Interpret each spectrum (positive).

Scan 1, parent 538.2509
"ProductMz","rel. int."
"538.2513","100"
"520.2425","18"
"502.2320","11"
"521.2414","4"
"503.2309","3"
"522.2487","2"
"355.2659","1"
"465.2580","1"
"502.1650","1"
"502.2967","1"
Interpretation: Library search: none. Candidate ion formulas, none certain: C23H40NO13+ 0.82. Top candidate: [M+H]+ of C23H39NO13. If C23H40NO13+: peaks explained: 520.2425 C23H38NO12+, 502.2320 C23H36NO11+. Losses from the precursor: H2O to 520.2425, 2 H2O to 502.2320. tR 5.1 min.

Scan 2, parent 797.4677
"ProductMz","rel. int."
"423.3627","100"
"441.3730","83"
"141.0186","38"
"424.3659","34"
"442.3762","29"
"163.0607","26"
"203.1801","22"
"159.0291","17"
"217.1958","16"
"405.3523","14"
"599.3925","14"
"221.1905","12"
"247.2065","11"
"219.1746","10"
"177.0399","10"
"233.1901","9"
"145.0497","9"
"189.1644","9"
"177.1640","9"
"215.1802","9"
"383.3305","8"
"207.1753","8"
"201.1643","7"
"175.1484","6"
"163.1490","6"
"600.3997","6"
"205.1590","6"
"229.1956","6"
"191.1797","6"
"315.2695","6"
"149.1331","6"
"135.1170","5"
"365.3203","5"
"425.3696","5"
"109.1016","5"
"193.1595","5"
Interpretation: Tentatively Soyasaponin III, CC1(C)CC(O)C2(C)CCC3(C)C(=CCC4C5(C)CCC(OC6OC(C(=O)O)C(O)C(O)C6OC6OC(CO)C(O)C(O)C6O)C(C)(CO)C5CCC43C)C2C1 or a related isomer (C42H68O14, [M+H]+). Class: Prenol lipids. Estimated probability 0.69. tR 5.5 min.
Peak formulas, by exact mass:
- 441.3730 = C30H49O2+
- 423.3627 = C30H47O+
- 405.3523 = C30H45+
- 383.3305 = C27H43O+
- 365.3203 = C27H41+
- 315.2695 = C22H35O+
- 247.2065 = C17H27O+
- 233.1901 = C16H25O+
- 229.1956 = C17H25+
- 221.1905 = C15H25O+
- 219.1746 = C15H23O+
- 217.1958 = C16H25+
- 215.1802 = C16H23+
- 207.1753 = C14H23O+
- 205.1590 = C14H21O+
- 203.1801 = C15H23+
- 201.1643 = C15H21+
- 193.1595 = C13H21O+
- 191.1797 = C14H23+
- 189.1644 = C14H21+
- 177.1640 = C13H21+
- 177.0399 = C6H9O6+
- 175.1484 = C13H19+
- 163.1490 = C12H19+
- 163.0607 = C6H11O5+
- 159.0291 = C6H7O5+
- 149.1331 = C11H17+
- 145.0497 = C6H9O4+
- 141.0186 = C6H5O4+
- 135.1170 = C10H15+
- 109.1016 = C8H13+
Chance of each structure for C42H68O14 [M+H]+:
- Soyasaponin III, CC1(C)CC(O)C2(C)CCC3(C)C(=CCC4C5(C)CCC(OC6OC(C(=O)O)C(O)C(O)C6OC6OC(CO)C(O)C(O)C6O)C(C)(CO)C5CCC43C)C2C1 0.69
- CC1(C)CC2C3=CCC4C5(C)CCC(OC6OC(C(=O)O)C(O)C(O)C6OC6OC(CO)C(O)C(O)C6O)C(C)(CO)C5CCC4(C)C3(C)CCC2(C)CC1O 0.07
- not listed 0.24

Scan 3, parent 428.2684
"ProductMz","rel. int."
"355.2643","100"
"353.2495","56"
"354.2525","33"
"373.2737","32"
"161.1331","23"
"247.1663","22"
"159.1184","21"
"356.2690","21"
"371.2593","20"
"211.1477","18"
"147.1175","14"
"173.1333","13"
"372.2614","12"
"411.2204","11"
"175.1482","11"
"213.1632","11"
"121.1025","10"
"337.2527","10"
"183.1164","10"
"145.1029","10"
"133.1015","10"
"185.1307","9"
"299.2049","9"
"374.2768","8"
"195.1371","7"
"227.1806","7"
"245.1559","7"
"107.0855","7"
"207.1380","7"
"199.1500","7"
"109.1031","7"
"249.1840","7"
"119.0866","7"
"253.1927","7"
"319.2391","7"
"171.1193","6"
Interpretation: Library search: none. Formula: undetermined. Low-mass fragments fit 173.1333 C13H17+, 161.1331 C12H17+, 147.1175 C11H15+, 133.1015 C10H13+, 119.0866 C9H11+, 107.0855 C8H11+. tR 5.0 min.

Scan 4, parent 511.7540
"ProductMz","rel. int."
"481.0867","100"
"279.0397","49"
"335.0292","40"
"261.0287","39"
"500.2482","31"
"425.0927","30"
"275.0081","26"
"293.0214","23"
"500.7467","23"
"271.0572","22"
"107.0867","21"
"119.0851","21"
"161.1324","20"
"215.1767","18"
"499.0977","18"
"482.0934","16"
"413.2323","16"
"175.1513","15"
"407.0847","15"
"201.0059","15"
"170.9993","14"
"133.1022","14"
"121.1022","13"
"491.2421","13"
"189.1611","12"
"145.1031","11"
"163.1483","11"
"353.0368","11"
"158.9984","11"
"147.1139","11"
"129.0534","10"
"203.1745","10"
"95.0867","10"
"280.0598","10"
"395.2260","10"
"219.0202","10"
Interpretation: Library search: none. Formula: undetermined. Low-mass fragments fit 163.1483 C12H19+, 161.1324 C12H17+, 133.1022 C10H13+, 121.1022 C9H13+. tR 5.4 min.

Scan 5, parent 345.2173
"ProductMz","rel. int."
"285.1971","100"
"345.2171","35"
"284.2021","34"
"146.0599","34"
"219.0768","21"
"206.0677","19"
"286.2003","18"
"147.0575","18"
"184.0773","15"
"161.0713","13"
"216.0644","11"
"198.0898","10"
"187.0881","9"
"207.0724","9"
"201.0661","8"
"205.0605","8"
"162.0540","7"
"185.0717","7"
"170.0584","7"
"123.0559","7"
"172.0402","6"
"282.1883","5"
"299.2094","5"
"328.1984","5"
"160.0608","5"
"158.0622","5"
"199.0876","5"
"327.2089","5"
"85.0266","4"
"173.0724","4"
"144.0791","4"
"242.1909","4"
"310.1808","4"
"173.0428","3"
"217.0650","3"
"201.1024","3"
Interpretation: Likely formula C20H28N2O3 ([M+H]+, ion C20H29N2O3+). Estimated probability 0.85. tR 5.5 min.
Peak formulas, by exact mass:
- 345.2171 = C20H29N2O3+ (precursor)
- 327.2089 = C20H27N2O2+ (H2O lost)
- 310.1808 = C20H24NO2+ (H2O + NH3 lost)
- 285.1971 = C18H25N2O+ (C2H4O2 lost)
- 284.2021 = C19H26NO+ (CH3NO2 lost)
- 242.1909 = C17H24N+
- 219.0768 = C11H11N2O3+
- 205.0605 = C10H9N2O3+
- 201.0661 = C11H9N2O2+
- 199.0876 = C12H11N2O+
- 187.0881 = C11H11N2O+
- 185.0717 = C11H9N2O+
- 173.0724 = C10H9N2O+
- 172.0402 = C10H6NO2+
- 161.0713 = C9H9N2O+
- 146.0599 = C9H8NO+
- 123.0559 = C6H7N2O+

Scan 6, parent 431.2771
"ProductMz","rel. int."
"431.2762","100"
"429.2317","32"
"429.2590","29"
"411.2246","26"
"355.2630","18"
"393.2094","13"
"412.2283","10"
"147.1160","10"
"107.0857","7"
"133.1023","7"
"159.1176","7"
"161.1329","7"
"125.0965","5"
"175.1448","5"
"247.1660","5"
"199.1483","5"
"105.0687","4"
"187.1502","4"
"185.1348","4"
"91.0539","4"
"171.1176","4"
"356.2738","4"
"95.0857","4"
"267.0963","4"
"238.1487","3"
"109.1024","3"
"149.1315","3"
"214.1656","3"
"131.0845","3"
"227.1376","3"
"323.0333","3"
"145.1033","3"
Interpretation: The ion is C24H40NaO5+. tR 5.0 min.

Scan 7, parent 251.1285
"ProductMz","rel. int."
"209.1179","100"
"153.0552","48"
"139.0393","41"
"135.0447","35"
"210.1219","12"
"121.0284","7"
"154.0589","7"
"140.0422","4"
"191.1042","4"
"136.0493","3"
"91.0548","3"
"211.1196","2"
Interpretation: Likely formula C14H18O4 ([M+H]+, ion C14H19O4+). Estimated probability 0.79. tR 5.6 min.
Peak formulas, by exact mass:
- 209.1179 = C12H17O3+ (C2H2O lost)
- 153.0552 = C8H9O3+ (C6H10O lost)
- 139.0393 = C7H7O3+
- 135.0447 = C8H7O2+
- 121.0284 = C7H5O2+

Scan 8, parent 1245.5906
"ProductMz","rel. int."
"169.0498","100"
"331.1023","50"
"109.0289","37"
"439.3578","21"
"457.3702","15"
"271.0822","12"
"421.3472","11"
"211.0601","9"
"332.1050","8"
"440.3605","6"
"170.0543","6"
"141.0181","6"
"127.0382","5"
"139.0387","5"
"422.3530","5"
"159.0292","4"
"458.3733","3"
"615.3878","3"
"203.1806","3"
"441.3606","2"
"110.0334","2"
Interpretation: Tentatively Soyasaponin Ah, CC(=O)OCC1OC(OC2C(O)COC(OC3C(O)C(C)(C)CC4C5=CCC6C7(C)CCC(OC8OC(C(=O)O)C(O)C(O)C8OC8OCC(O)C(O)C8O)C(C)(CO)C7CCC6(C)C5(C)CCC43C)C2O)C(OC(C)=O)C(OC(C)=O)C1OC(C)=O or a related isomer (C60H92O27, [M+H]+). Class: Prenol lipids. Estimated probability 0.69. tR 5.2 min.
Peak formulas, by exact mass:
- 457.3702 = C30H49O3+
- 439.3578 = C30H47O2+
- 421.3472 = C30H45O+
- 331.1023 = C14H19O9+
- 271.0822 = C12H15O7+
- 211.0601 = C10H11O5+
- 169.0498 = C8H9O4+
- 141.0181 = C6H5O4+
- 139.0387 = C7H7O3+
- 109.0289 = C6H5O2+
Chance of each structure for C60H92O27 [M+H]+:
- Soyasaponin Ah, CC(=O)OCC1OC(OC2C(O)COC(OC3C(O)C(C)(C)CC4C5=CCC6C7(C)CCC(OC8OC(C(=O)O)C(O)C(O)C8OC8OCC(O)C(O)C8O)C(C)(CO)C7CCC6(C)C5(C)CCC43C)C2O)C(OC(C)=O)C(OC(C)=O)C1OC(C)=O 0.69
- not listed 0.31

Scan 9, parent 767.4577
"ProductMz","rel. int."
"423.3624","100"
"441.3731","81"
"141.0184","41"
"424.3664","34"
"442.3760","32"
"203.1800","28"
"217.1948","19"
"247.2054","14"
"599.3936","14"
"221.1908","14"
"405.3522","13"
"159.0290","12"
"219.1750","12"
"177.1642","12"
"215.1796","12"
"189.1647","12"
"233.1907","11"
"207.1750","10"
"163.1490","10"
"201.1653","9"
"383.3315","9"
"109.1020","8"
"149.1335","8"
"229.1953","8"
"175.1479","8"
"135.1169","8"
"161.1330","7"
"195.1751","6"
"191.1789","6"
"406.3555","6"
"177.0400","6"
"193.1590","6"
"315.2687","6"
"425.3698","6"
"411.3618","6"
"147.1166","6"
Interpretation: [M+H]+ of C41H66O13; probably Soyasaponin IV, CC1(C)CC(O)C2(C)CCC3(C)C(=CCC4C5(C)CCC(OC6OC(C(=O)O)C(O)C(O)C6OC6OCC(O)C(O)C6O)C(C)(CO)C5CCC43C)C2C1 or a near isomer. Estimated probability 0.85. tR 5.6 min.
Peak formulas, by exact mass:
- 599.3936 = C36H55O7+
- 441.3731 = C30H49O2+
- 423.3624 = C30H47O+
- 411.3618 = C29H47O+
- 405.3522 = C30H45+
- 383.3315 = C27H43O+
- 315.2687 = C22H35O+
- 247.2054 = C17H27O+
- 233.1907 = C16H25O+
- 229.1953 = C17H25+
- 221.1908 = C15H25O+
- 219.1750 = C15H23O+
- 217.1948 = C16H25+
- 215.1796 = C16H23+
- 207.1750 = C14H23O+
- 203.1800 = C15H23+
- 201.1653 = C15H21+
- 195.1751 = C13H23O+
- 193.1590 = C13H21O+
- 189.1647 = C14H21+
- 177.1642 = C13H21+
- 177.0400 = C6H9O6+
- 175.1479 = C13H19+
- 163.1490 = C12H19+
- 161.1330 = C12H17+
- 159.0290 = C6H7O5+
- 149.1335 = C11H17+
- 147.1166 = C11H15+
- 141.0184 = C6H5O4+
- 135.1169 = C10H15+
- 109.1020 = C8H13+
Chance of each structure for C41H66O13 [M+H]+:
- Soyasaponin IV, CC1(C)CC(O)C2(C)CCC3(C)C(=CCC4C5(C)CCC(OC6OC(C(=O)O)C(O)C(O)C6OC6OCC(O)C(O)C6O)C(C)(CO)C5CCC43C)C2C1 0.31
- CC1(C)CC(O)C2(C)CCC3(C)C(=CCC4C5(C)CCC(OC6OC(C(=O)O)C(O)C(O)C6OC6OC(CO)C(O)C6O)C(C)(CO)C5CCC43C)C2C1 0.05
- not listed 0.64

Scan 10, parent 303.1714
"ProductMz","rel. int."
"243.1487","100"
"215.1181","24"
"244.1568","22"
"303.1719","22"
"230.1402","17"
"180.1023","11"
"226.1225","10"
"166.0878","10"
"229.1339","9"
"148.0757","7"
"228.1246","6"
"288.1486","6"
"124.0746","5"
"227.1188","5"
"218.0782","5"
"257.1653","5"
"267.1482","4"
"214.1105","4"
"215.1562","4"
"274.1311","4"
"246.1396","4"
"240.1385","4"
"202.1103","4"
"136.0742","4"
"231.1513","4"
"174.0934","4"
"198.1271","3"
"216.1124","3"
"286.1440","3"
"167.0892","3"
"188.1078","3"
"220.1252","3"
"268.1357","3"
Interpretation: The ion is C17H23N2O3+. tR 4.9 min.

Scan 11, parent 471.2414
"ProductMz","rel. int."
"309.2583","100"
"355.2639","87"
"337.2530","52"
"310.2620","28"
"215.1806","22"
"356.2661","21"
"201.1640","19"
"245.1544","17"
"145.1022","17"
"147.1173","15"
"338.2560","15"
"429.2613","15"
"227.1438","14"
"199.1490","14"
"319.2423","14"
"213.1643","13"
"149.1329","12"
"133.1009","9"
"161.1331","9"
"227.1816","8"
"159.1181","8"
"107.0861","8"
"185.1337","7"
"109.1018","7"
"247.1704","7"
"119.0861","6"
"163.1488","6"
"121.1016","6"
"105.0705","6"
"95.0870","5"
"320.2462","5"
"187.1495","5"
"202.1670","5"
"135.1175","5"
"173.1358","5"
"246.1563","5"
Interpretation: Likely formula C24H38O7S ([M+H]+, ion C24H39O7S+). Class: Steroids and steroid derivatives. Estimated probability 0.85. tR 5.1 min.
Peak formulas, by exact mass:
- 309.2583 = C23H33+
- 247.1704 = C16H23O2+
- 245.1544 = C16H21O2+
- 227.1438 = C16H19O+
- 215.1806 = C16H23+
- 213.1643 = C16H21+
- 201.1640 = C15H21+
- 199.1490 = C15H19+
- 187.1495 = C14H19+
- 185.1337 = C14H17+
- 173.1358 = C10H21S+
- 163.1488 = C12H19+
- 161.1331 = C12H17+
- 159.1181 = C12H15+
- 149.1329 = C11H17+
- 147.1173 = C11H15+
- 145.1022 = C11H13+
- 135.1175 = C10H15+
- 133.1009 = C10H13+
- 121.1016 = C9H13+
- 119.0861 = C9H11+
- 109.1018 = C8H13+
- 107.0861 = C8H11+
- 105.0705 = C8H9+
Chance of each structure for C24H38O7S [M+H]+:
- CC(CCC(=O)O)C1CCC2C3CCC4CC(OS(=O)(=O)O)CCC4(C)C3CC(=O)C12C (in silico) 0.13
- not listed 0.87

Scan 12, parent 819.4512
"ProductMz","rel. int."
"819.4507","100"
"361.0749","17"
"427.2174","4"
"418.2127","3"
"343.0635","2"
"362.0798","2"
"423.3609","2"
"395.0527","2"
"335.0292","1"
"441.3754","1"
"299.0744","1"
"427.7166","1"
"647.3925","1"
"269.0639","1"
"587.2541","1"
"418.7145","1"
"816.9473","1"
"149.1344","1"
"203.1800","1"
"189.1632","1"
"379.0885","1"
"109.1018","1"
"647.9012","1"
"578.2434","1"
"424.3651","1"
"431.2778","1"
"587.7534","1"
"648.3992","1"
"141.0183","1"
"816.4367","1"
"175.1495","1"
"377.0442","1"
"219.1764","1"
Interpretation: The ion is C42H68NaO14+. This scan alone may not settle the call. Estimated probability 0.93. tR 5.5 min.
Peak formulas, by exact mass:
- 819.4507 = C42H68NaO14+ (precursor)
- 441.3754 = C30H49O2+
- 427.2174 = C18H35O11+
- 423.3609 = C28H48NaO+
- 379.0885 = C14H19O12+
- 361.0749 = C12H18NaO11+
- 343.0635 = C12H16NaO10+
- 299.0744 = C11H16NaO8+
- 269.0639 = C10H14NaO7+
- 203.1800 = C15H23+
- 109.1018 = C8H13+
Chance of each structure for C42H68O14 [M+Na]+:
- Soyasaponin III, CC1(C)CC(O)C2(C)CCC3(C)C(=CCC4C5(C)CCC(OC6OC(C(=O)O)C(O)C(O)C6OC6OC(CO)C(O)C(O)C6O)C(C)(CO)C5CCC43C)C2C1 0.35
- CC1(C)CC2C3=CCC4C5(C)CCC(OC6OC(C(=O)O)C(O)C(O)C6OC6OC(CO)C(O)C(O)C6O)C(C)(CO)C5CCC4(C)C3(C)CCC2(C)CC1O 0.09
- CC1(C)CCC2(CO)C(O)CC3(C)C(=CCC4C5(C)CCC(OC6OC(C(=O)O)C(O)C(O)C6OC6OC(CO)C(O)C(O)C6O)C(C)(C)C5CCC43C)C2C1 0.03
- not listed 0.53

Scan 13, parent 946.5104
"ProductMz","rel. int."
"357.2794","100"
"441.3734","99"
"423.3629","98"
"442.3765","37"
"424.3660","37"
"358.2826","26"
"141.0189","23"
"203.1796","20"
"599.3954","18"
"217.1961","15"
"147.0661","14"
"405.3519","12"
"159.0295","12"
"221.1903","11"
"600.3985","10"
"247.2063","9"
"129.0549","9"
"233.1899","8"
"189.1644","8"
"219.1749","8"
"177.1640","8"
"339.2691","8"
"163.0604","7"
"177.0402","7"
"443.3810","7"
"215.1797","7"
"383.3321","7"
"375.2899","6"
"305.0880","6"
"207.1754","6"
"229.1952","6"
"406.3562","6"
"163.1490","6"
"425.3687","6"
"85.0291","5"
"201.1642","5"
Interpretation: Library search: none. Formula: undetermined. Low-mass fragments fit 163.1490 C12H19+, 141.0189 C6H5O4+, 129.0549 C6H9O3+, 85.0291 C4H5O2+. tR 5.4 min.

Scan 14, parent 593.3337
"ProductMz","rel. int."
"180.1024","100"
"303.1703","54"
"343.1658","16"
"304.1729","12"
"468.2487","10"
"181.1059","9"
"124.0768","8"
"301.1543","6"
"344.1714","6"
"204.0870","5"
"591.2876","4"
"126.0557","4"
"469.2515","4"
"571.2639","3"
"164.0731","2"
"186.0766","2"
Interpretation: Tentatively Urobilinogen, CCC1=C(C)C(Cc2[nH]c(Cc3[nH]c(CC4NC(=O)C(C)=C4CC)c(C)c3CCC(=O)O)c(CCC(=O)O)c2C)NC1=O (C33H44N4O6, [M+H]+). Class: Tetrapyrroles and derivatives. Estimated probability 0.63. tR 5.4 min.
Peak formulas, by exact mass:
- 468.2487 = C26H34N3O5+
- 343.1658 = C19H23N2O4+
- 303.1703 = C17H23N2O3+
- 301.1543 = C17H21N2O3+
- 204.0870 = C8H14NO5+
- 180.1024 = C10H14NO2+
- 126.0557 = C6H8NO2+
- 124.0768 = C7H10NO+
Chance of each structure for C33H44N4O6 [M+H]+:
- Urobilinogen, CCC1=C(C)C(Cc2[nH]c(Cc3[nH]c(CC4NC(=O)C(C)=C4CC)c(C)c3CCC(=O)O)c(CCC(=O)O)c2C)NC1=O 0.63
- CCC1=C(C)C(Cc2[nH]c(Cc3[nH]c(CC4NC(=O)C(CC)=C4C)c(C)c3CCC(=O)O)c(CCC(=O)O)c2C)NC1=O 0.06
- not listed 0.31

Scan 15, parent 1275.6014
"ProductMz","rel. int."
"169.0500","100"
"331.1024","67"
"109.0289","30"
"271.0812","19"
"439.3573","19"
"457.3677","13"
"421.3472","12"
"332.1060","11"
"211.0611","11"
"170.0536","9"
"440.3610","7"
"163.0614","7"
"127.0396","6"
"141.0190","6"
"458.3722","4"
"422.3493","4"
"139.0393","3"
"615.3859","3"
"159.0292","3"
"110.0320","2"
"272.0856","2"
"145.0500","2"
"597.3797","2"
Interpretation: [M+H]+ of C61H94O28; probably Soyasaponin Af, CC(=O)OCC1OC(OC2C(O)COC(OC3C(O)C(C)(C)CC4C5=CCC6C7(C)CCC(OC8OC(C(=O)O)C(O)C(O)C8OC8OC(CO)C(O)C(O)C8O)C(C)(CO)C7CCC6(C)C5(C)CCC43C)C2O)C(OC(C)=O)C(OC(C)=O)C1OC(C)=O or a near isomer. Class: Organooxygen compounds. Estimated probability 0.78. tR 5.2 min.
Peak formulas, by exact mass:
- 457.3677 = C30H49O3+
- 439.3573 = C30H47O2+
- 421.3472 = C30H45O+
- 331.1024 = C14H19O9+
- 271.0812 = C12H15O7+
- 211.0611 = C10H11O5+
- 169.0500 = C8H9O4+
- 163.0614 = C6H11O5+
- 141.0190 = C6H5O4+
- 127.0396 = C6H7O3+
- 109.0289 = C6H5O2+
Chance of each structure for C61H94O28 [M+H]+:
- Soyasaponin Af, CC(=O)OCC1OC(OC2C(O)COC(OC3C(O)C(C)(C)CC4C5=CCC6C7(C)CCC(OC8OC(C(=O)O)C(O)C(O)C8OC8OC(CO)C(O)C(O)C8O)C(C)(CO)C7CCC6(C)C5(C)CCC43C)C2O)C(OC(C)=O)C(OC(C)=O)C1OC(C)=O 0.78
- not listed 0.22

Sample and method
Source: Acinonyx jubatus
Acquired on: maXis
Extract: 50% methanol
Method: C18 UHPLC, maXis Q-TOF, positive mode
Material: feces
Treatment: beef-only diet
Study: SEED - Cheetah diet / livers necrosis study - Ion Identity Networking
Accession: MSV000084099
